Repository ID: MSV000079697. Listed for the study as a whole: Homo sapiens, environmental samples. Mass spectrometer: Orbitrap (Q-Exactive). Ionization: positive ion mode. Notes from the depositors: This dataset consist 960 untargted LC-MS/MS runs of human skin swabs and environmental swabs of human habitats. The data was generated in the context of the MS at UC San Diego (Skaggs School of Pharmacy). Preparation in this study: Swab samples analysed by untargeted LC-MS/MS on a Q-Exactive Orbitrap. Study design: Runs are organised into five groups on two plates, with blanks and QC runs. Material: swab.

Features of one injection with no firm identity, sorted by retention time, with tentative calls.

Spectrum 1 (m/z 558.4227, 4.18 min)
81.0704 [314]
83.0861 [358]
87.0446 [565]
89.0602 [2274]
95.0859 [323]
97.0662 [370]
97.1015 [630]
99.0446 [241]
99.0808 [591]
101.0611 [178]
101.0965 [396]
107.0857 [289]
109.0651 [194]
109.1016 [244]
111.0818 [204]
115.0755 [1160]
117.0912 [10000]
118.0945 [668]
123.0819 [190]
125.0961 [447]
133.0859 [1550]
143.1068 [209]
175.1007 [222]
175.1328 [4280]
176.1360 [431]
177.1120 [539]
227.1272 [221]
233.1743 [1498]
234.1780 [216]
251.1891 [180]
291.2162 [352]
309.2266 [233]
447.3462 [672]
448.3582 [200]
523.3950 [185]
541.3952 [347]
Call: Tentatively PPG (9), CC(O)COC(C)COC(C)COC(C)COC(C)COC(C)COC(C)COC(C)COC(C)CO or a related isomer (C27H56O10, [M+NH4]+).
Possible structures for C27H56O10 [M+NH4]+ (probability): PPG (9), CC(O)COC(C)COC(C)COC(C)COC(C)COC(C)COC(C)COC(C)COC(C)CO (35%) | not listed (65%)
Peak formulas, by exact mass: 87.0446 = C4H7O2+ | 89.0602 = C4H9O2+ | 97.1015 = C7H13+ | 99.0808 = C6H11O+ | 115.0755 = C6H11O2+ | 117.0912 = C6H13O2+ | 125.0961 = C8H13O+ | 175.1328 = C9H19O3+ | 177.1120 = C8H17O4+ | 233.1743 = C12H25O4+

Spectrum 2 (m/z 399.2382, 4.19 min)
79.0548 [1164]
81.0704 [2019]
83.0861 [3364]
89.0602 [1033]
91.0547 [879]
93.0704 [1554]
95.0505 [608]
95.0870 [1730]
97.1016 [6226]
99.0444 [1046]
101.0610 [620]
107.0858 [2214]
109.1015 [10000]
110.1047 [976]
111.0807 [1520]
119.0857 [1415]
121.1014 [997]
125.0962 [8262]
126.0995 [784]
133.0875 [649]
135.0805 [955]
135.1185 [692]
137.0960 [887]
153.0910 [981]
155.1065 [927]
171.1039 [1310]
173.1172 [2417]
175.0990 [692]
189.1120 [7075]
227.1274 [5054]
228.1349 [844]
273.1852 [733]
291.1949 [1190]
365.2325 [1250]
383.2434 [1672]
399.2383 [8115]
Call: C21H35O7+; most likely C21H34O7 as [M+H]+. No structure assigned.
Peak formulas, by exact mass: 79.0548 = C6H7+ | 81.0704 = C6H9+ | 83.0861 = C6H11+ | 89.0602 = C4H9O2+ | 91.0547 = C7H7+ | 93.0704 = C7H9+ | 97.1016 = C7H13+ | 99.0444 = C5H7O2+ | 107.0858 = C8H11+ | 109.1015 = C8H13+ | 111.0807 = C7H11O+ | 119.0857 = C9H11+ | 121.1014 = C9H13+ | 125.0962 = C8H13O+ | 135.0805 = C9H11O+ | 137.0960 = C9H13O+ | 153.0910 = C9H13O2+ | 155.1065 = C9H15O2+ | 173.1172 = C9H17O3+ | 189.1120 = C9H17O4+ | 227.1274 = C12H19O4+ (C9H16O3 lost) | 273.1852 = C18H25O2+ (C3H10O5 lost) | 291.1949 = C18H27O3+ (C3H8O4 lost) | 399.2383 = C21H35O7+ (precursor)

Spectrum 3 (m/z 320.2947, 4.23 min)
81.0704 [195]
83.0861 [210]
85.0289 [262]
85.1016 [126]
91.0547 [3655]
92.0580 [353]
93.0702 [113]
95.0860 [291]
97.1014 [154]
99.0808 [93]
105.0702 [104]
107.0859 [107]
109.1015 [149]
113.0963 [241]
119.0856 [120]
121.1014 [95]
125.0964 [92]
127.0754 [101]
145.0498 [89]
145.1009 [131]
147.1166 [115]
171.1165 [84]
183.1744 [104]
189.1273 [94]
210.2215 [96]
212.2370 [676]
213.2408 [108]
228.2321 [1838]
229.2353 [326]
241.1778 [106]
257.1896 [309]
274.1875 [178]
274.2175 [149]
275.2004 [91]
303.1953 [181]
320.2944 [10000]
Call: C21H38NO+; most likely C21H38NO as [M]+. No structure assigned.
Possible structures for C21H38NO [M]+ (probability): benzyl-(2-hydroxydodecyl)-dimethylazanium, CCCCCCCCCCC(O)C[N+](C)(C)Cc1ccccc1 (41%) | not listed (59%)
Peak formulas, by exact mass: 81.0704 = C6H9+ | 83.0861 = C6H11+ | 91.0547 = C7H7+ | 95.0860 = C7H11+ | 97.1014 = C7H13+ | 109.1015 = C8H13+ | 113.0963 = C7H13O+ | 212.2370 = C14H30N+ (C7H8O lost) | 228.2321 = C14H30NO+ (C7H8 lost) | 320.2944 = C21H38NO+ (precursor)

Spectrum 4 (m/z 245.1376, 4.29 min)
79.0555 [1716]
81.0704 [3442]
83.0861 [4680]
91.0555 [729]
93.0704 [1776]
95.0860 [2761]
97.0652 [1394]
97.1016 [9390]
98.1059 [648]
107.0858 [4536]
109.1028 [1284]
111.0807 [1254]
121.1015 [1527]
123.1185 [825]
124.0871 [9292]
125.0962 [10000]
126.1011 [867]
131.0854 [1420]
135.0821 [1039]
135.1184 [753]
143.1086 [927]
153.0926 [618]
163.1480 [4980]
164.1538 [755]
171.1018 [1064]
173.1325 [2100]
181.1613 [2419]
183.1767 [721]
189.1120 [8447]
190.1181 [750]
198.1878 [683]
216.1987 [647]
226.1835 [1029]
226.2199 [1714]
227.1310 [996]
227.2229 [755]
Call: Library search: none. No formula scored well. Neutral losses: C6H10O5 to 83.0861. Small ions: 173.1325 C13H17+, 171.1018 C9H15O3+, 131.0854 C10H11+, 125.0962 C8H13O+, 124.0871 C6H10N3+, 121.1015 C9H13+, 111.0807 C7H11O+, 107.0858 C8H11+, 97.1016 C7H13+, 97.0652 C6H9O+, 95.0860 C7H11+, 93.0704 C7H9+, 83.0861 C6H11+, 81.0704 C6H9+.

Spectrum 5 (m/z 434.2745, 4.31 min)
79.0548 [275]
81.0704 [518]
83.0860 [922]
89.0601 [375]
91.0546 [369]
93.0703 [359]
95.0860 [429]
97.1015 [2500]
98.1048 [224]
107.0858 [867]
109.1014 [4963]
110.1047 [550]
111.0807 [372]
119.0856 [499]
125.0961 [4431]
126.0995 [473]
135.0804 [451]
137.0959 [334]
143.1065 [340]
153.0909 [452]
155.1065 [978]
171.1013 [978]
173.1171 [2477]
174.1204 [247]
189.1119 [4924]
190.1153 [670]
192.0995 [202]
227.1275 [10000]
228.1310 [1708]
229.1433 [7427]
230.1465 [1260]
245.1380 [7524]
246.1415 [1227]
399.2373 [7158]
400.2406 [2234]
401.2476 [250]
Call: C21H40NO8+; most likely C21H36O8 as [M+NH4]+. No structure assigned.
Peak formulas, by exact mass: 81.0704 = C6H9+ | 83.0860 = C6H11+ | 95.0860 = C7H11+ | 97.1015 = C7H13+ | 107.0858 = C8H11+ | 109.1014 = C8H13+ | 119.0856 = C9H11+ | 125.0961 = C8H13O+ | 135.0804 = C9H11O+ | 153.0909 = C9H13O2+ | 155.1065 = C9H15O2+ | 171.1013 = C9H15O3+ | 173.1171 = C9H17O3+ | 189.1119 = C9H17O4+ | 227.1275 = C12H19O4+ | 229.1433 = C12H21O4+ | 245.1380 = C12H21O5+ (C9H19NO3 lost) | 399.2373 = C21H35O7+ (H2O + NH3 lost)

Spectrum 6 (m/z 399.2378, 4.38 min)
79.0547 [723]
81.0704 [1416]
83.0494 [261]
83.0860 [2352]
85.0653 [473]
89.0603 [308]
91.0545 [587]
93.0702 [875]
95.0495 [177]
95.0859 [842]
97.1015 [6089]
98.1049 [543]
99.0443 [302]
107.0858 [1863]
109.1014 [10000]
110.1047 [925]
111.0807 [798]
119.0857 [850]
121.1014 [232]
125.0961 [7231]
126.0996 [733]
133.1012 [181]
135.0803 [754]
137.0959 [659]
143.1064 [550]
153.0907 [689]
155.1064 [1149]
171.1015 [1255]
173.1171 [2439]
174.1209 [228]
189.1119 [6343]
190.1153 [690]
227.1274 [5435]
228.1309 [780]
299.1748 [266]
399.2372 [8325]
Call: C21H35O7+; most likely C21H34O7 as [M+H]+. No structure assigned.
Peak formulas, by exact mass: 79.0547 = C6H7+ | 81.0704 = C6H9+ | 83.0860 = C6H11+ | 85.0653 = C5H9O+ | 91.0545 = C7H7+ | 93.0702 = C7H9+ | 95.0859 = C7H11+ | 97.1015 = C7H13+ | 107.0858 = C8H11+ | 109.1014 = C8H13+ | 111.0807 = C7H11O+ | 119.0857 = C9H11+ | 125.0961 = C8H13O+ | 135.0803 = C9H11O+ | 137.0959 = C9H13O+ | 143.1064 = C8H15O2+ | 153.0907 = C9H13O2+ | 155.1064 = C9H15O2+ | 171.1015 = C9H15O3+ | 173.1171 = C9H17O3+ | 189.1119 = C9H17O4+ | 227.1274 = C12H19O4+ (C9H16O3 lost) | 399.2372 = C21H35O7+ (precursor)

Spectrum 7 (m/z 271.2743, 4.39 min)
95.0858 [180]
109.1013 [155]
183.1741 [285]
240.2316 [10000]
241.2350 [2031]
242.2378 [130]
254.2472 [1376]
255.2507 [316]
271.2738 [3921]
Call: Tentatively N-[3-(methylamino)propyl]dodecanamide, CCCCCCCCCCCC(=O)NCCCNC or a related isomer (C16H34N2O, [M+H]+).
Possible structures for C16H34N2O [M+H]+ (probability): N-[3-(methylamino)propyl]dodecanamide, CCCCCCCCCCCC(=O)NCCCNC (66%) | not listed (34%)
Peak formulas, by exact mass: 240.2316 = C15H30NO+ (CH5N lost) | 254.2472 = C16H32NO+ (NH3 lost) | 271.2738 = C16H35N2O+ (precursor)

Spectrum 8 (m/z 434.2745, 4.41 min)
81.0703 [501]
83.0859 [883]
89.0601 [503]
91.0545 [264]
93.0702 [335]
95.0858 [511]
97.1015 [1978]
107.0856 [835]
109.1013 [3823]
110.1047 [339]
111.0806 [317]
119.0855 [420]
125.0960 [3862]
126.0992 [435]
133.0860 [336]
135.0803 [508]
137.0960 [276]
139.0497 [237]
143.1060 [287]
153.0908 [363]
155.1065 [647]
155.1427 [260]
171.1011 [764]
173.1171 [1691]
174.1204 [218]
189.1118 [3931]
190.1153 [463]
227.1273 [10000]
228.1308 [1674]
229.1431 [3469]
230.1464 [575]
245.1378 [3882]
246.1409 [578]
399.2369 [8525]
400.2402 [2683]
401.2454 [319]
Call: C21H40NO8+; most likely C21H36O8 as [M+NH4]+. No structure assigned.
Peak formulas, by exact mass: 81.0703 = C6H9+ | 83.0859 = C6H11+ | 89.0601 = C4H9O2+ | 95.0858 = C7H11+ | 97.1015 = C7H13+ | 107.0856 = C8H11+ | 109.1013 = C8H13+ | 119.0855 = C9H11+ | 125.0960 = C8H13O+ | 135.0803 = C9H11O+ | 155.1065 = C9H15O2+ | 171.1011 = C9H15O3+ | 173.1171 = C9H17O3+ | 189.1118 = C9H17O4+ | 227.1273 = C12H19O4+ | 229.1431 = C12H21O4+ | 245.1378 = C12H21O5+ (C9H19NO3 lost) | 399.2369 = C21H35O7+ (H2O + NH3 lost)

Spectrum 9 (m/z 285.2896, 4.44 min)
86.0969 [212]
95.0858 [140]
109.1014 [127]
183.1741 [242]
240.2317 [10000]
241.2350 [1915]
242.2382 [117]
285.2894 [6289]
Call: Likely N-[3-(Dimethylamino)propyl]dodecanamide, CCCCCCCCCCCC(=O)NCCCN(C)C or a close isomer (C17H36N2O, [M+H]+). Likely class: Fatty Acyls.
Possible structures for C17H36N2O [M+H]+ (probability): N-[3-(Dimethylamino)propyl]dodecanamide, CCCCCCCCCCCC(=O)NCCCN(C)C (90%) | not listed (10%)
Peak formulas, by exact mass: 240.2317 = C15H30NO+ (C2H7N lost) | 285.2894 = C17H37N2O+ (precursor)

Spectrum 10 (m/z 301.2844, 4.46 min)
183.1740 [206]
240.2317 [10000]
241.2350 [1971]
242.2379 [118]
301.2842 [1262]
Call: Likely lauramidopropyl dimethylamine oxide, CCCCCCCCCCCC(=O)NCCC[N+](C)(C)[O-] or a close isomer (C17H36N2O2, [M+H]+). Likely class: Fatty Acyls.
Possible structures for C17H36N2O2 [M+H]+ (probability): lauramidopropyl dimethylamine oxide, CCCCCCCCCCCC(=O)NCCC[N+](C)(C)[O-] (76%) | not listed (24%)
Peak formulas, by exact mass: 240.2317 = C15H30NO+ (C2H7NO lost) | 301.2842 = C17H37N2O2+ (precursor)

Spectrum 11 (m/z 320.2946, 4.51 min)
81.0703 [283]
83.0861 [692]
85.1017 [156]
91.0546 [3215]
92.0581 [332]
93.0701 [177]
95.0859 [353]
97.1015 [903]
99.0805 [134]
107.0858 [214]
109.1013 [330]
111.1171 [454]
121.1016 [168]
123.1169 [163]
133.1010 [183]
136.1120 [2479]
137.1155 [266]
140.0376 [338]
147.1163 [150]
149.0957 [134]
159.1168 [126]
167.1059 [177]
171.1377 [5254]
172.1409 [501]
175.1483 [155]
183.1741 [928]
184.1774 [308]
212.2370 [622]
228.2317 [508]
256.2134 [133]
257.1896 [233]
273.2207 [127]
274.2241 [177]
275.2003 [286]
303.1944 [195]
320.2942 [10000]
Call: The ion is C21H38NO+.
Possible structures for C21H38NO [M]+ (probability): benzyl-(2-hydroxydodecyl)-dimethylazanium, CCCCCCCCCCC(O)C[N+](C)(C)Cc1ccccc1 (13%) | CCCCCCCCCCCC(O)[N+](C)(C)Cc1ccccc1 (in silico) (3%) | not listed (84%)
Peak formulas, by exact mass: 81.0703 = C6H9+ | 83.0861 = C6H11+ | 91.0546 = C7H7+ | 95.0859 = C7H11+ | 97.1015 = C7H13+ | 107.0858 = C8H11+ | 109.1013 = C8H13+ | 111.1171 = C8H15+ | 136.1120 = C9H14N+ (C12H24O lost) | 183.1741 = C12H23O+ (C9H15N lost) | 212.2370 = C14H30N+ (C7H8O lost) | 228.2317 = C14H30NO+ (C7H8 lost) | 320.2942 = C21H38NO+ (precursor)

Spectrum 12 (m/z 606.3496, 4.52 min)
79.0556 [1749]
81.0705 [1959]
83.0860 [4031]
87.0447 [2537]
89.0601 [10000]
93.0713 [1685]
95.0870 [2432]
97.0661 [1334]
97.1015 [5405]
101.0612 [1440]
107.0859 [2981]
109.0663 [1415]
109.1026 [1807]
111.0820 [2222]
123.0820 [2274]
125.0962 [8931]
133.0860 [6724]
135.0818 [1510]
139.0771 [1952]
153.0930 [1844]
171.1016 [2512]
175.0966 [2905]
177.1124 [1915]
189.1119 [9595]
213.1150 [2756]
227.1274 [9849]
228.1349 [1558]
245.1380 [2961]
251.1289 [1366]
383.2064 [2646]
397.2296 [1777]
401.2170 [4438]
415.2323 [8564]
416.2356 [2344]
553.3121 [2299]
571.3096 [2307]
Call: Ion formula probably C29H52NO12+. A better scan would help confirm this.
Peak formulas, by exact mass: 81.0705 = C6H9+ | 83.0860 = C6H11+ | 87.0447 = C4H7O2+ | 89.0601 = C4H9O2+ | 97.1015 = C7H13+ | 107.0859 = C8H11+ | 125.0962 = C8H13O+ | 171.1016 = C9H15O3+ | 175.0966 = C8H15O4+ | 177.1124 = C8H17O4+ | 189.1119 = C9H17O4+ | 213.1150 = C14H15NO+• | 227.1274 = C12H19O4+ | 245.1380 = C12H21O5+ | 251.1289 = C14H19O4+ | 383.2064 = C20H31O7+ | 401.2170 = C20H33O8+ | 415.2323 = C21H35O8+ (C8H17NO4 lost) | 571.3096 = C29H47O11+ (H2O + NH3 lost)

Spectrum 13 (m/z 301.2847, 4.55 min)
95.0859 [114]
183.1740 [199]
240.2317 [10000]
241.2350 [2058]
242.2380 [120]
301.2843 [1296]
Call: Likely lauramidopropyl dimethylamine oxide, CCCCCCCCCCCC(=O)NCCC[N+](C)(C)[O-] or a close isomer (C17H36N2O2, [M+H]+).
Possible structures for C17H36N2O2 [M+H]+ (probability): lauramidopropyl dimethylamine oxide, CCCCCCCCCCCC(=O)NCCC[N+](C)(C)[O-] (76%) | not listed (24%)
Peak formulas, by exact mass: 240.2317 = C15H30NO+ (C2H7NO lost) | 301.2843 = C17H37N2O2+ (precursor)

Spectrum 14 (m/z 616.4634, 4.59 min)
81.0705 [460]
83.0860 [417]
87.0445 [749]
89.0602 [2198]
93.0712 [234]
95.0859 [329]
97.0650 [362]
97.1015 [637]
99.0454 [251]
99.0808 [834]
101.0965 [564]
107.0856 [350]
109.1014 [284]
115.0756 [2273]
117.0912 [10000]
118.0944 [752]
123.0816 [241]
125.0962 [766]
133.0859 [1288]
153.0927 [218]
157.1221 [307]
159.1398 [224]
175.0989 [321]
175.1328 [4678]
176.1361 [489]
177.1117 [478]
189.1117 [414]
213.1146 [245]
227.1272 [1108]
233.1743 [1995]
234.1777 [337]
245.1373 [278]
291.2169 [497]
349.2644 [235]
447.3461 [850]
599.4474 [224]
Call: Likely PPG (10), CC(O)COC(C)COC(C)COC(C)COC(C)COC(C)COC(C)COC(C)COC(C)COC(C)CO or a close isomer (C30H62O11, [M+NH4]+).
Possible structures for C30H62O11 [M+NH4]+ (probability): PPG (10), CC(O)COC(C)COC(C)COC(C)COC(C)COC(C)COC(C)COC(C)COC(C)COC(C)CO (46%) | CC(O)COC(C)COC(C)COC(C)COC(C)COCC(C)OCC(C)OCC(C)OCC(C)OCC(C)O (5%) | not listed (49%)
Peak formulas, by exact mass: 81.0705 = C6H9+ | 83.0860 = C6H11+ | 87.0445 = C4H7O2+ | 89.0602 = C4H9O2+ | 97.1015 = C7H13+ | 99.0808 = C6H11O+ | 101.0965 = C6H13O+ | 115.0756 = C6H11O2+ | 117.0912 = C6H13O2+ | 125.0962 = C8H13O+ | 175.1328 = C9H19O3+ | 177.1117 = C8H17O4+ | 189.1117 = C9H17O4+ | 227.1272 = C12H19O4+ | 233.1743 = C12H25O4+ | 291.2169 = C15H31O5+

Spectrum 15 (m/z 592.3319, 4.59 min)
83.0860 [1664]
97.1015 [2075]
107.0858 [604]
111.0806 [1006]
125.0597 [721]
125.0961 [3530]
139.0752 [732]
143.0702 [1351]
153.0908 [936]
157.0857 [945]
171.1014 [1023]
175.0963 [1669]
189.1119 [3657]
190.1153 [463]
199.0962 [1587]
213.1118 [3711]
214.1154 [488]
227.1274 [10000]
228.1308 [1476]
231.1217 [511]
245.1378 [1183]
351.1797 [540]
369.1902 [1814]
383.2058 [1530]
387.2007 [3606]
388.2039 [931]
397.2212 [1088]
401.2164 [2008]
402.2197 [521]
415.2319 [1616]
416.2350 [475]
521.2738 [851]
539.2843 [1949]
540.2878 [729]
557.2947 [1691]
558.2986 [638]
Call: Ion formula probably C28H50NO12+.
Peak formulas, by exact mass: 83.0860 = C6H11+ | 97.1015 = C7H13+ | 107.0858 = C8H11+ | 111.0806 = C7H11O+ | 125.0597 = C7H9O2+ | 125.0961 = C8H13O+ | 139.0752 = C8H11O2+ | 143.0702 = C7H11O3+ | 153.0908 = C9H13O2+ | 157.0857 = C8H13O3+ | 171.1014 = C9H15O3+ | 175.0963 = C8H15O4+ | 189.1119 = C9H17O4+ | 199.0962 = C10H15O4+ | 213.1118 = C11H17O4+ | 227.1274 = C12H19O4+ | 231.1217 = C11H19O5+ | 245.1378 = C12H21O5+ | 369.1902 = C19H29O7+ | 383.2058 = C20H31O7+ | 387.2007 = C19H31O8+ | 397.2212 = C21H33O7+ (C7H17NO5 lost) | 401.2164 = C20H33O8+ (C8H17NO4 lost) | 415.2319 = C21H35O8+ (C7H15NO4 lost) | 521.2738 = C28H41O9+ (H9NO3 lost) | 539.2843 = C28H43O10+ (2 H2O + NH3 lost) | 557.2947 = C28H45O11+ (H2O + NH3 lost)

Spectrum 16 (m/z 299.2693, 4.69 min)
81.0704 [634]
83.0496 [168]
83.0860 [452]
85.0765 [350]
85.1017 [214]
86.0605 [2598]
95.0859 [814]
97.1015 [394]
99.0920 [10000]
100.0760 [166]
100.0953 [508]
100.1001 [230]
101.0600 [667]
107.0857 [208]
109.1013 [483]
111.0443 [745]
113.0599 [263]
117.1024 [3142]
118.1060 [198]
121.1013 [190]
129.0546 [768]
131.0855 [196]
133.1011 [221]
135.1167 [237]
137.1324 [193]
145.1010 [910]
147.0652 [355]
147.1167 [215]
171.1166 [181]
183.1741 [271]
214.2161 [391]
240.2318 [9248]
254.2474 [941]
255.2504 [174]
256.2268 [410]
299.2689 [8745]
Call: Ion formula probably C17H35N2O2+. A better scan would help confirm this.
Peak formulas, by exact mass: 81.0704 = C6H9+ | 83.0860 = C6H11+ | 86.0605 = C4H8NO+ | 95.0859 = C7H11+ | 99.0920 = C5H11N2+ | 101.0600 = C5H9O2+ (C12H26N2 lost) | 109.1013 = C8H13+ (C9H22N2O2 lost) | 111.0443 = C6H7O2+ (C11H28N2 lost) | 117.1024 = C5H13N2O+ (C12H22O lost) | 145.1010 = C11H13+ (C6H22N2O2 lost) | 240.2318 = C15H30NO+ (C2H5NO lost) | 254.2474 = C16H32NO+ (CH3NO lost) | 256.2268 = C15H30NO2+ (C2H5N lost) | 299.2689 = C17H35N2O2+ (precursor)
